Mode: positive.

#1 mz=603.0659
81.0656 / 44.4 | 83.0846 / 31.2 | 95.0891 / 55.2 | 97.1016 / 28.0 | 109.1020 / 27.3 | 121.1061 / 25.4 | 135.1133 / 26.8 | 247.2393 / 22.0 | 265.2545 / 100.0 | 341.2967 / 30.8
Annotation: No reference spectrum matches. No formula scored well. Low-mass fragments fit 109.1020 C8H13+, 97.1016 C7H13+, 83.0846 C6H11+. The spectrum may be mixed. Observed at 3.3 min.

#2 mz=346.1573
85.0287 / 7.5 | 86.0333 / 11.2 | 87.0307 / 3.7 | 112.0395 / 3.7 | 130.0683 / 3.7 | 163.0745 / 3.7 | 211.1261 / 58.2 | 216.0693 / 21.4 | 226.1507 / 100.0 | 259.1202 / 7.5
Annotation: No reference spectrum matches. Ranked ion formulas (unconfirmed): C18H24N3O2S+ (87% of fragment height). The first would be C18H23N3O2S as [M+H]+. If C18H24N3O2S+: assigned ions: 259.1202 C18H15N2+, 211.1261 C11H19N2S+, 85.0287 C4H5O2+. Observed at 3.0 min.

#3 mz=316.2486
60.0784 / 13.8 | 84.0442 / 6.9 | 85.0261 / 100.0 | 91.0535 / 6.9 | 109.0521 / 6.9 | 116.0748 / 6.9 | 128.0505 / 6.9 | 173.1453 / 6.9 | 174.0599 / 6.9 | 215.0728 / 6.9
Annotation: Tentative composition C17H34NO4+. Some main peaks are unassigned, so the spectrum may be mixed. The spectrum may be mixed. Observed at 3.1 min.

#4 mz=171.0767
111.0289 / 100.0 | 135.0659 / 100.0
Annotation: Tentative composition C7H11N2O3+. This ion alone may not settle the call. Some main peaks are unassigned, so the spectrum may be mixed. The spectrum may be mixed. Observed at 3.3 min.

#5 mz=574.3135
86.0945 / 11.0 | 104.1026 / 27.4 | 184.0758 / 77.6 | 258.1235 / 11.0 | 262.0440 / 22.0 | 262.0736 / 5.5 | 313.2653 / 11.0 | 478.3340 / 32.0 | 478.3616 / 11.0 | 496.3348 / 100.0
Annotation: Tentative composition C28H49NO9P+. Observed at 3.2 min.

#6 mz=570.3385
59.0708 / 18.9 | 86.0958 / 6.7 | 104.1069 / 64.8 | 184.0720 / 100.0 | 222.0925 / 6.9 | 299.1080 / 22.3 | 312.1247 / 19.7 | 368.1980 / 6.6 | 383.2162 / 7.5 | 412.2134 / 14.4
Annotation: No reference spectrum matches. No formula scored well. Low-mass fragments fit 104.1069 C5H14NO+, 86.0958 C5H12N+. Observed at 3.1 min.

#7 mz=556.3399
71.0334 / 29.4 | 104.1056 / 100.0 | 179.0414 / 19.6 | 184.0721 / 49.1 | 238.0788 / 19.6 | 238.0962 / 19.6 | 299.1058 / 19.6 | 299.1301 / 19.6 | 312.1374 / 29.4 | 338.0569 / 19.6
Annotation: Tentative composition C27H52NNaO7P+. This ion alone may not settle the call. The spectrum may be mixed. Observed at 3.2 min.

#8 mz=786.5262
184.0703 / 26.0 | 577.5145 / 39.0 | 601.5158 / 100.0 (C39H69O4+)
Annotation: Ion C42H77NO10P+, likely [M+H]+ of C42H76NO10P; structure open. Likely class: Glycerophospholipids. The spectrum may be mixed. Observed at 3.4 min.

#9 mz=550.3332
60.0796 / 2.2 | 86.0959 / 4.4 (C5H12N+) | 104.1071 / 81.1 (C5H14NO+) | 125.0063 / 2.2 | 177.0465 / 3.3 | 184.0723 / 100.0 (C5H15NO4P+) | 258.1013 / 2.2 | 285.0388 / 2.2 | 367.3120 / 3.3 | 532.3779 / 25.6
Annotation: Tentative composition C30H49NO6P+. This ion alone may not settle the call. Observed at 3.1 min.

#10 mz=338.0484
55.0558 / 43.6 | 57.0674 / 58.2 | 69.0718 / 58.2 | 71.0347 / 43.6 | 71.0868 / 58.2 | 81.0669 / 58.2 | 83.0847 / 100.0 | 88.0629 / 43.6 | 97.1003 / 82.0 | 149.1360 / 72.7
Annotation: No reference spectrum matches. No formula scored well. Low-mass fragments fit 97.1003 C7H13+, 83.0847 C6H11+, 71.0868 C5H11+. The spectrum may be mixed. Observed at 3.1 min.

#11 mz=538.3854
80.9518 / 4.0 | 86.0894 / 4.0 | 104.1071 / 100.0 (C5H14NO+) | 184.0761 / 64.8 (C12H10NO+) | 264.2693 / 7.9 (C18H34N+) | 494.3153 / 7.9 | 520.3079 / 7.9 | 520.3559 / 19.7 | 520.3784 / 11.9 (C27H55NO6P+ (loss of H2O)) | 538.3833 / 45.5 (C27H57NO7P+ (precursor))
Annotation: Tentatively the lipid LPC 19:0 (C27H56NO7P, [M+H]+). Observed at 3.1 min.

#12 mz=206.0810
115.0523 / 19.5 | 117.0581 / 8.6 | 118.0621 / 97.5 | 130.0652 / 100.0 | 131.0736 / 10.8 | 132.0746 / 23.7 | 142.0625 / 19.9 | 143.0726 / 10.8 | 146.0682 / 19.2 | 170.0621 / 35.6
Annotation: [M+H]+ of C11H11NO3, probably Indolelactic acid, O=C(O)C(O)Cc1c[nH]c2ccccc12. Observed at 3.0 min.

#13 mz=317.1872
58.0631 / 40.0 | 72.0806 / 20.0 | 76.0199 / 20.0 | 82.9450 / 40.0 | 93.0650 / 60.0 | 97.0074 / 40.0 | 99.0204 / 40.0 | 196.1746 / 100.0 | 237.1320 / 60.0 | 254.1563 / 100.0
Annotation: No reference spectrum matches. No formula scored well. Low-mass fragments fit 72.0806 C4H10N+. Observed at 3.2 min.

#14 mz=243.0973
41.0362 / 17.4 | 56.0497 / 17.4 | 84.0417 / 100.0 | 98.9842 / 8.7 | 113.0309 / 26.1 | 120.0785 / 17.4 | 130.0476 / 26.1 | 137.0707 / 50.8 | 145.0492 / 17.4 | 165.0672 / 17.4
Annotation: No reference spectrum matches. No formula scored well. Low-mass fragments fit 56.0497 C3H6N+. Observed at 3.1 min.

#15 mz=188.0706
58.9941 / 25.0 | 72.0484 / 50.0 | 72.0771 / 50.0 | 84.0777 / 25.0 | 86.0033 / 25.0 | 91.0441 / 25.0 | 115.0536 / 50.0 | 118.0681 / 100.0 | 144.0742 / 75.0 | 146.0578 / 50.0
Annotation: Tentative composition C11H10NO2+. Some main peaks are unassigned, so the spectrum may be mixed. Observed at 3.0 min.

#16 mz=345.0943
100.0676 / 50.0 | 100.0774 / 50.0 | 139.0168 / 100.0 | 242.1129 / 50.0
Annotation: Tentative composition C12H22N2NaO4S2+. This ion alone may not settle the call. Observed at 3.4 min.

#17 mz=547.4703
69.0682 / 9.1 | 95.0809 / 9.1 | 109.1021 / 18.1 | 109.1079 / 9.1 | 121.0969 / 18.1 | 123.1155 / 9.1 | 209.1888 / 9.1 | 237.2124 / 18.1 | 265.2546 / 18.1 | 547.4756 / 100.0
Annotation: Tentative composition C35H63O4+. A better scan would help confirm this. Observed at 3.3 min.

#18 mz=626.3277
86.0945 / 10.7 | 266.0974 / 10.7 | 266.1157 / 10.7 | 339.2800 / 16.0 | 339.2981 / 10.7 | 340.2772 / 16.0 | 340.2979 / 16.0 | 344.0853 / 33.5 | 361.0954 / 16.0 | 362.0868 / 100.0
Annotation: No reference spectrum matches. No formula scored well. Observed at 3.1 min.

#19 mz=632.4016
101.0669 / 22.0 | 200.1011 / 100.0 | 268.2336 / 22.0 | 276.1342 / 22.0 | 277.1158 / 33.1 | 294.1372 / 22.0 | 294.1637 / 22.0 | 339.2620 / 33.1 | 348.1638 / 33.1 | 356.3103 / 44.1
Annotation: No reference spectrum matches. No formula scored well. Observed at 3.2 min.

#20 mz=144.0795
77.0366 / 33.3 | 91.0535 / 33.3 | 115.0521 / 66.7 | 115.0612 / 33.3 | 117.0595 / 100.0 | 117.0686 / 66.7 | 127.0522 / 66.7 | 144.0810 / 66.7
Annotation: The ion is C10H10N+. A better scan would help confirm this. Observed at 3.4 min.

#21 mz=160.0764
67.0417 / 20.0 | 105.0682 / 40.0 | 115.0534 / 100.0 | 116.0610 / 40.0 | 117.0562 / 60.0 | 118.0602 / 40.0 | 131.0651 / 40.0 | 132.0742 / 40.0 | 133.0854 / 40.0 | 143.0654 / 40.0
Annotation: Tentative composition C10H10NO+. Some main peaks are unassigned, so the spectrum may be mixed. Observed at 3.4 min.

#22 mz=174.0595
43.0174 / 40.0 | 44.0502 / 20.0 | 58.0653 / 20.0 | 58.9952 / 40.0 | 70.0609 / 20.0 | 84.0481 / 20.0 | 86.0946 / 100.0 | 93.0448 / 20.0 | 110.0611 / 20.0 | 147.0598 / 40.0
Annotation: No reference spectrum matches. No formula scored well. Low-mass fragments fit 110.0611 C6H8NO+, 58.0653 C3H8N+, 44.0502 C2H6N+, 43.0174 C2H3O+. The spectrum may be mixed. Observed at 3.3 min.

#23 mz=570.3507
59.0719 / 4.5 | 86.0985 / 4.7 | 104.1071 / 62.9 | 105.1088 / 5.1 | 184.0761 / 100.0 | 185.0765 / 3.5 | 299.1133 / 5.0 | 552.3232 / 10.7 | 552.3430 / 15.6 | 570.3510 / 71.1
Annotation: Tentatively the lipid LPC 22:6 (C30H50NO7P, [M+H]+). What was isolated is the M+2 isotope of that ion. Observed at 3.1 min.

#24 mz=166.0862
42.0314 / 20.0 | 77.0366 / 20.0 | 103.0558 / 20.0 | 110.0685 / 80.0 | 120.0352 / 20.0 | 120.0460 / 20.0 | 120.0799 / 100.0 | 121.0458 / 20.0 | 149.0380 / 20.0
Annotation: Ion C9H12NO2+, likely [M+H]+ of C9H11NO2; structure open. Some main peaks are unassigned, so the spectrum may be mixed. Observed at 2.9 min.

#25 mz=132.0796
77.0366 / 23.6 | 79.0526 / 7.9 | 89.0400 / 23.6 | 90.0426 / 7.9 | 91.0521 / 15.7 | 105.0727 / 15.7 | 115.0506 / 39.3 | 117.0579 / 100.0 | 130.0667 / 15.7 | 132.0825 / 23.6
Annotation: The ion is C9H10N+. A better scan would help confirm this. Observed at 3.4 min.

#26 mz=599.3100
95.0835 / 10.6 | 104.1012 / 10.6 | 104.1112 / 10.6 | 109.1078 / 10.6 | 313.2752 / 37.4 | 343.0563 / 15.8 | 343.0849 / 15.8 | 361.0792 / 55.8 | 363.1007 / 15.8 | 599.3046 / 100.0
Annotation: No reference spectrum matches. No formula scored well. Observed at 3.1 min.

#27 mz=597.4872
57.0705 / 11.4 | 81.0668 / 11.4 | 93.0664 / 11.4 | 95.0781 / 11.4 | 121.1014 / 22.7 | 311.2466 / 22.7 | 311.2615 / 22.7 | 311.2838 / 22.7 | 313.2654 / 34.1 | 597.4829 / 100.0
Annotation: Tentative composition C37H66NaO4+. This ion alone may not settle the call. Observed at 3.3 min.

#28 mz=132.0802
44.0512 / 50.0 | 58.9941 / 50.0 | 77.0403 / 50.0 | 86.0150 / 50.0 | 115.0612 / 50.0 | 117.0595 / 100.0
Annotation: The ion is C9H10N+. Possibly formed in the source. Some main peaks are unassigned, so the spectrum may be mixed. Observed at 2.9 min.

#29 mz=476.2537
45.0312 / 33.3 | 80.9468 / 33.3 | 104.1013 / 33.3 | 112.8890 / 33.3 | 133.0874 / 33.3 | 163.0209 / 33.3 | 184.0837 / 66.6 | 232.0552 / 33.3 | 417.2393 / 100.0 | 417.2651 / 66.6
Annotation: The ion is C21H44KNO6P+. This ion alone may not settle the call. The spectrum may be mixed. Observed at 3.1 min.

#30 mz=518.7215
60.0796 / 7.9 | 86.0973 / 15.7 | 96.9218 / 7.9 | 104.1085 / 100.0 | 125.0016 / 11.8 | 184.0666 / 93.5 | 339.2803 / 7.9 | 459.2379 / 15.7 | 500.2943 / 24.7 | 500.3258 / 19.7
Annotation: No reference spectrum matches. No formula scored well. Low-mass fragments fit 86.0973 C5H12N+, 60.0796 C3H10N+. The spectrum may be mixed. Observed at 3.1 min.

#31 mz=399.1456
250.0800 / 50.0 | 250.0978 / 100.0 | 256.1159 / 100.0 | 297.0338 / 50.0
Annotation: The ion is C15H23N6O5S+. Likely class: 5'-deoxyribonucleosides. A better scan would help confirm this. Observed at 3.4 min.

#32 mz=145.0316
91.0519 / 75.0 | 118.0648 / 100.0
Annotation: The ion is C6H9O2S+. This ion alone may not settle the call. Some main peaks are unassigned, so the spectrum may be mixed. The spectrum may be mixed. Observed at 3.4 min.

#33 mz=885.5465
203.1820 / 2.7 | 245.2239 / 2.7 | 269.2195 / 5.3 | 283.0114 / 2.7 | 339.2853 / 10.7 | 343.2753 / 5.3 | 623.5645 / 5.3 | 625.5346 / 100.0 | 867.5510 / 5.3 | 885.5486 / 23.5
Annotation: Ion C47H82O13P+, likely [M+H]+ of C47H81O13P; structure open. Likely class: Glycerophospholipids. A better scan would help confirm this. Observed at 3.2 min.

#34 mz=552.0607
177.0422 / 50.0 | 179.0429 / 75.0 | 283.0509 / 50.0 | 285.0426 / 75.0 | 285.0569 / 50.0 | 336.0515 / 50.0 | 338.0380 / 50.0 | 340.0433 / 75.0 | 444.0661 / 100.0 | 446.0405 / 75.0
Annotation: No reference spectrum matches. No formula scored well. Observed at 3.4 min.

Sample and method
Species: Homo sapiens
Mass spectrometer: ABI Sciex 6600 TripleTOF
Genotype: wild type
Strain: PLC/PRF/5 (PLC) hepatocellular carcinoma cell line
Material: Cultured cells
This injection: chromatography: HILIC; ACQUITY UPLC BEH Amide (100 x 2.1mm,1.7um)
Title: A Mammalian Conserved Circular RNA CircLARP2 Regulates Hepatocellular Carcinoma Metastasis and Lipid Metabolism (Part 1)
